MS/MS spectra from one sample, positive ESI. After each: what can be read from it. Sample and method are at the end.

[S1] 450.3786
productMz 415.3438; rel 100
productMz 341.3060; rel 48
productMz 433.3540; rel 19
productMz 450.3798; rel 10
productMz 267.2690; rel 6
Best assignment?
[M+NH4]+ of C24H48O6; a weak lead is 3-(2,3-Dihydroxypropoxy)-2-hydroxypropyl stearate, CCCCCCCCCCCCCCCCCC(=O)OCC(O)COCC(O)CO or something close to it. Likely class: Glycerolipids. (p = 0.65). tR 3.5 min.
Peaks: 341.3060 C21H41O3+; 415.3438 C24H47O5+ loss of H2O + NH3; 433.3540 C24H49O6+ loss of NH3; 450.3798 precursor
Possible structures for C24H48O6 [M+NH4]+ (probability): 3-(2,3-Dihydroxypropoxy)-2-hydroxypropyl stearate, CCCCCCCCCCCCCCCCCC(=O)OCC(O)COCC(O)CO 0.65; CC(C)CCCCCCCCCCCCCCC(=O)OCC(O)COCC(O)CO 0.09; CCCCCCCCCCCCCCCCCC(=O)OC(CO)COCC(O)CO 0.04; [2-(2,3-dihydroxypropoxy)-3-hydroxypropyl] octadecanoate, CCCCCCCCCCCCCCCCCC(=O)OCC(CO)OCC(O)CO 0.04; something else 0.18

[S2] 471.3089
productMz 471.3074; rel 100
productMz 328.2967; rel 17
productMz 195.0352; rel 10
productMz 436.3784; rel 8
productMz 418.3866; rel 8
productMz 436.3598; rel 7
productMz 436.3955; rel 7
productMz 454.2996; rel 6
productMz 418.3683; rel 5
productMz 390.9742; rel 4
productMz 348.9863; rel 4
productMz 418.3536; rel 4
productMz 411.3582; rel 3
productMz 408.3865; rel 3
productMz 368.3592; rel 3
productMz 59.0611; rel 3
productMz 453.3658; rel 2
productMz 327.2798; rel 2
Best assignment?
Ion formula C24H48KO6+; adduct and structure open. Another ion of the same compound would help confirm this. tR 3.5 min.

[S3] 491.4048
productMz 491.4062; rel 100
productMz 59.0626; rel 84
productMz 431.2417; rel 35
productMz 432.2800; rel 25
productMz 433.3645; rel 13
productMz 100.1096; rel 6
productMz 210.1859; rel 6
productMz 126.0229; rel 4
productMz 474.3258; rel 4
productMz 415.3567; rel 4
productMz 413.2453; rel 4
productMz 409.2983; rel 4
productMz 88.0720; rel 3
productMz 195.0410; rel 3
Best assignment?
Ion formula C26H55N2O6+; adduct and structure open. Another ion of the same compound would help confirm this. tR 3.5 min.

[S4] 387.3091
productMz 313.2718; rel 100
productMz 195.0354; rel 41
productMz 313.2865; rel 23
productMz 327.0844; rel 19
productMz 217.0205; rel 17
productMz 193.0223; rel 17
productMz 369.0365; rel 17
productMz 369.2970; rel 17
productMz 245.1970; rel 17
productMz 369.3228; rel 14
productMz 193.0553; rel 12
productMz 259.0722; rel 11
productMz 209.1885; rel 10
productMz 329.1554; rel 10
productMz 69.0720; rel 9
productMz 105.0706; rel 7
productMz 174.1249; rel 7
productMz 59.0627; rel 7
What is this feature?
Best ion formula, uncertain: C22H43O5+. This scan alone may not settle the call. tR 3.5 min.

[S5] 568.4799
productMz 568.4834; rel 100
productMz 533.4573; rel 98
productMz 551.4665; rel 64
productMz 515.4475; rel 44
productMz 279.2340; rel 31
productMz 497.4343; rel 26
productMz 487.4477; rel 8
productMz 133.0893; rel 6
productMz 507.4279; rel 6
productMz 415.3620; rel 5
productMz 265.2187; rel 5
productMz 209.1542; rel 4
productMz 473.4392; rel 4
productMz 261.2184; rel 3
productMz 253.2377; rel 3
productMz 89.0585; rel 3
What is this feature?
Best ion formula, uncertain: C30H66NO8+. This spectrum alone may not be enough to confirm it. Some main peaks are unassigned, so the spectrum may be mixed. tR 3.5 min.

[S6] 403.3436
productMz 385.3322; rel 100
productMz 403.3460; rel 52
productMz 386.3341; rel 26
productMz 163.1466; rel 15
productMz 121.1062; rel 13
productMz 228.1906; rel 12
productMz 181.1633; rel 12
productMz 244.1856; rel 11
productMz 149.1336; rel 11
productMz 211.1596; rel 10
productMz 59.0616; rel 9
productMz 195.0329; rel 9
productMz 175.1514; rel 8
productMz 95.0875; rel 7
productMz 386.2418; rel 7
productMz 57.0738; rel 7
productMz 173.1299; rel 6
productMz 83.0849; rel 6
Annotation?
Best ion formula, uncertain: C23H47O5+. (p = 0.52). tR 3.6 min.
Peaks: 83.0849 C6H11+; 149.1336 C11H17+; 385.3322 C23H45O4+ loss of H2O; 403.3460 precursor
Possible structures for C23H46O5 [M+H]+ (probability): [2-hydroxy-3-(2-hydroxyethoxy)propyl] octadecanoate, CCCCCCCCCCCCCCCCCC(=O)OCC(O)COCCO 0.15; [3-hydroxy-2,2-bis(hydroxymethyl)propyl] octadecanoate, CCCCCCCCCCCCCCCCCC(=O)OCC(CO)(CO)CO 0.03; something else 0.82

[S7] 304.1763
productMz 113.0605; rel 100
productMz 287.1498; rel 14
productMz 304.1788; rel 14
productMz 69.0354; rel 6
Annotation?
Likely C=C(C)C(=O)OCCOCCOCCOC(=O)C(=C)C (C14H22O6, [M+NH4]+). (p = 0.79). tR 3.6 min.
Peaks: 113.0605 C6H9O2+; 287.1498 C14H23O6+ loss of NH3; 304.1788 precursor
Possible structures for C14H22O6 [M+NH4]+ (probability): C=C(C)C(=O)OCCOCCOCCOC(=O)C(=C)C 0.79; something else 0.21

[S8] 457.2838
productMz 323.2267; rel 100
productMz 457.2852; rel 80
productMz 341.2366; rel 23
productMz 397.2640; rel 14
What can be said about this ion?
Mass differences fit C2H4O2 to 397.2640. Tentative formulas, best first: C30H37N2O2+ (score 0.14, explains 83%). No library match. tR 3.6 min.

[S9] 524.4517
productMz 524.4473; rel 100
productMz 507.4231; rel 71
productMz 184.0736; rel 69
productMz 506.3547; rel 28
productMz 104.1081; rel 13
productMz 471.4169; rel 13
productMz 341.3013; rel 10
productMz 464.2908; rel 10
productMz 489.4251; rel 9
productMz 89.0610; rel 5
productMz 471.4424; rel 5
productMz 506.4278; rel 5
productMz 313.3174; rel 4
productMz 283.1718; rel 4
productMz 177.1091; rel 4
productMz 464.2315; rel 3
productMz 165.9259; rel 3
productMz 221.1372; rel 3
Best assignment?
Mass differences fit NH3 to 507.4231. Fragments with one fitting formula: 104.1081 C5H14NO+, 89.0610 C4H9O2+. Possible markers: 104.1081 (choline). No confident formula. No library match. tR 3.6 min.

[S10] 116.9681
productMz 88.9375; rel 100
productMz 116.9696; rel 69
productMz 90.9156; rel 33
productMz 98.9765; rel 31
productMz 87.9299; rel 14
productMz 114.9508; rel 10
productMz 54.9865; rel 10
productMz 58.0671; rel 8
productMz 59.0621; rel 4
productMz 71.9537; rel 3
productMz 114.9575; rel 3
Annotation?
Reads as inorganic or metal-containing ion. (p = 0.80). tR 3.7 min.

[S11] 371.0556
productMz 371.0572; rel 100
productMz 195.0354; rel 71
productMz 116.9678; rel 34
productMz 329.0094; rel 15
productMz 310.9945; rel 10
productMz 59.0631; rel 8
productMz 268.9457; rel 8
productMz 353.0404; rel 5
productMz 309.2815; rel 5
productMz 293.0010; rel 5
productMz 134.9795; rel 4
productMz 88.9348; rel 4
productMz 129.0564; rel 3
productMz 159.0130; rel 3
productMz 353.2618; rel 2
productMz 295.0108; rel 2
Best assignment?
Reads as metal adduct ion. (p = 0.78). tR 3.7 min.

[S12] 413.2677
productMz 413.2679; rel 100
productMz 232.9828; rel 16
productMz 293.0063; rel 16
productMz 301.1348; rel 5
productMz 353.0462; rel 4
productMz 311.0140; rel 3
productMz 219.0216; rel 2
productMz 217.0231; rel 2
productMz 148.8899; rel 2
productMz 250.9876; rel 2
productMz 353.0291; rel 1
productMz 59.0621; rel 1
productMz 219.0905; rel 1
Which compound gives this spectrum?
Best ion formula, uncertain: C24H38NaO4+. tR 3.7 min.

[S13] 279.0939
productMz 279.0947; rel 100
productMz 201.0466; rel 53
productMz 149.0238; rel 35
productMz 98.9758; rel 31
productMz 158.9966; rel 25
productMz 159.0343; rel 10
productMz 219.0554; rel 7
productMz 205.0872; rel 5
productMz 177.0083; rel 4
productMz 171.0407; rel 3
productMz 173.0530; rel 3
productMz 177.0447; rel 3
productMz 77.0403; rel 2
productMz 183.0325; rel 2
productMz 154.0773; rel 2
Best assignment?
Triphenylphosphine oxide, O=P(c1ccccc1)(c1ccccc1)c1ccccc1 or a close isomer (C18H15OP, [M+H]+). tR 3.7 min.

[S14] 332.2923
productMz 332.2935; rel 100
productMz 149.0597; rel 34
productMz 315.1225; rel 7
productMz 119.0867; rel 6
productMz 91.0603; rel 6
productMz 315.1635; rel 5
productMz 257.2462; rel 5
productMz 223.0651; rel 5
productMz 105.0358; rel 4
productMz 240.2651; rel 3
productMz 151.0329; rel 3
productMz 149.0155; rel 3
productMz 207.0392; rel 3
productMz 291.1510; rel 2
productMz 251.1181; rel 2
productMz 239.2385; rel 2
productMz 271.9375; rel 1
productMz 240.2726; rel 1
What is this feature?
Best ion formula, uncertain: C20H39NNaO+. Another ion of the same compound would help confirm this. tR 3.7 min.

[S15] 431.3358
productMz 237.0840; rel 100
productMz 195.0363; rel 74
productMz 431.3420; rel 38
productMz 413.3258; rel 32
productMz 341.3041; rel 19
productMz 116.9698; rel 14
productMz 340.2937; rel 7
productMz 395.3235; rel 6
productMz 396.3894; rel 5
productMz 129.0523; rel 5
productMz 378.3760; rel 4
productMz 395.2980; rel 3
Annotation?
Best ion formula, uncertain: C24H47O6+. Some main peaks are unassigned, so the spectrum may be mixed. tR 3.7 min.

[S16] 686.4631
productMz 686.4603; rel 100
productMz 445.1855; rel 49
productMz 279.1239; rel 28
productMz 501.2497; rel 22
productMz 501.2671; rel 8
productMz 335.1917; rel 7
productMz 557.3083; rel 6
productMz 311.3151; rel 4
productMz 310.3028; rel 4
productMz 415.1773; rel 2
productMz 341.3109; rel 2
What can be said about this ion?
Ion C40H64NO8+, likely [M+NH4]+ of C40H60O8; structure open. (p = 0.76). tR 3.7 min.
Peaks: 279.1239 C15H19O5+; 415.1773 C23H27O7+; 445.1855 C24H29O8+; 501.2497 C28H37O8+; 557.3083 C32H45O8+; 686.4603 precursor
Possible structures for C40H60O8 [M+NH4]+ (probability): CC(C)(C)c1cc(CCC(=O)OCC2(COC(=O)CCc3cc(C(C)(C)C)c(O)c(C(C)(C)C)c3)COCOC2)cc(C(C)(C)C)c1O (in silico) 0.17; something else 0.83

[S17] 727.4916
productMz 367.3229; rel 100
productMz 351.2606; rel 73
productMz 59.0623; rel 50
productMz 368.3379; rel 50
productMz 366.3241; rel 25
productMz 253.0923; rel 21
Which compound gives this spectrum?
Best ion formula, uncertain: C42H67N2O8+. Another ion of the same compound would help confirm this. (p = 0.74). tR 3.7 min.
Peaks: 253.0923 C9H17O8+; 367.3229 C23H43O3+

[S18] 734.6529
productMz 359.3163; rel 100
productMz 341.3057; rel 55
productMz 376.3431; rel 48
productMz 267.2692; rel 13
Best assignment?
Tentatively the lipid MG 18:0 (C21H42O4, [2M+NH4]+). Another ion of the same compound would help confirm this. (p = 0.67). tR 3.7 min.
Peaks: 267.2692 C18H35O+; 341.3057 C21H41O3+; 359.3163 C21H43O4+; 376.3431 C21H46NO4+

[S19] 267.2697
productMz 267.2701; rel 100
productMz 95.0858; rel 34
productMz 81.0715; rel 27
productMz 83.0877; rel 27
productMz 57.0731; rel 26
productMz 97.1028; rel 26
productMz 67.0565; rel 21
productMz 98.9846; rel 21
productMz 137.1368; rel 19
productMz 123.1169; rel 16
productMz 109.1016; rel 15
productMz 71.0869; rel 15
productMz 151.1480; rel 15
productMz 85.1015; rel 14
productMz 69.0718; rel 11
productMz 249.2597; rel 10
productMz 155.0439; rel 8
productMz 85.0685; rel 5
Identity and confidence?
Ion formula C18H35O+; adduct and structure open. This scan alone may not settle the call. tR 3.7 min.

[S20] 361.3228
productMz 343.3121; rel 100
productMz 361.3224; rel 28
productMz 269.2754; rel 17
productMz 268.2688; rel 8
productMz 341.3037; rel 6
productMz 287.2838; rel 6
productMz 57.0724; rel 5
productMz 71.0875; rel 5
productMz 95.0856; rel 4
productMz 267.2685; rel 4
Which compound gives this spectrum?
Ion formula C21H43O4+; adduct and structure open. What was isolated is the M+2 isotope of that ion. tR 3.8 min.

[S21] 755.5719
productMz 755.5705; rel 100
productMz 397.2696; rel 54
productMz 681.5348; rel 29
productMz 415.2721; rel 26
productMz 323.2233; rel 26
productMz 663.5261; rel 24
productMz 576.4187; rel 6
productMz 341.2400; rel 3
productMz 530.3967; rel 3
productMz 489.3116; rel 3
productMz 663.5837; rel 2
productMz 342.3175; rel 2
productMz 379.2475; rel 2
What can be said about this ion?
Tentative formulas, best first: C42H80N2O7P+ (score 0.10, explains 100%). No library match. tR 3.8 min.

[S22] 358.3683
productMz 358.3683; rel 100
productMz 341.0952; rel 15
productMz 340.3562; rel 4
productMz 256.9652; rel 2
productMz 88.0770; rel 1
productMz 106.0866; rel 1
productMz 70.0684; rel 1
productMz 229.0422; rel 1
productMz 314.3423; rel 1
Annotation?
Best ion formula, uncertain: C22H48NO2+. This scan alone may not settle the call. tR 3.9 min.

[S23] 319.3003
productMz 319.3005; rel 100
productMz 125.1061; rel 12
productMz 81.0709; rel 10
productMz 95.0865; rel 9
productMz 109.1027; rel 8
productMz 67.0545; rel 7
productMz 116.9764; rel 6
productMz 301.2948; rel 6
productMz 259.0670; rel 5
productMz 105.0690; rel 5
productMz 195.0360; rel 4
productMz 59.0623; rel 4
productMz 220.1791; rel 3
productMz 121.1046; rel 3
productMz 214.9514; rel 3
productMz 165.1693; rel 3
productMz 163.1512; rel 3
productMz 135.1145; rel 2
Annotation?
Best ion formula, uncertain: C22H39O+. tR 4.0 min.

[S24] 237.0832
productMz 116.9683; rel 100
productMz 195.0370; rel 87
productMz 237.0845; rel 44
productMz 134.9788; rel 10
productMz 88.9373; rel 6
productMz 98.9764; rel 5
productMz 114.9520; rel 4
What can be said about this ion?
Reads as calcium adduct ion (CaC8H21O3S+). (p = 0.93). tR 4.1 min.

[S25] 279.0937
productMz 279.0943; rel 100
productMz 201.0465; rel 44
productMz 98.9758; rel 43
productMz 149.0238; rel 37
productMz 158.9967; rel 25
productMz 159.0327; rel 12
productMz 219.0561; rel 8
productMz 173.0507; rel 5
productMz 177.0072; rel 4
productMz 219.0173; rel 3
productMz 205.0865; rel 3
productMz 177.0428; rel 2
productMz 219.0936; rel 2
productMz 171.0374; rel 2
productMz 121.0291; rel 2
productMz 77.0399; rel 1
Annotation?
Triphenylphosphine oxide, O=P(c1ccccc1)(c1ccccc1)c1ccccc1 or a close isomer (C18H15OP, [M+H]+). tR 4.1 min.

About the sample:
Organism or sample type: Homo sapiens
Sample metadata: method: positive mode QTOF; material: fasted plasma; clinical group: healthy control
Title: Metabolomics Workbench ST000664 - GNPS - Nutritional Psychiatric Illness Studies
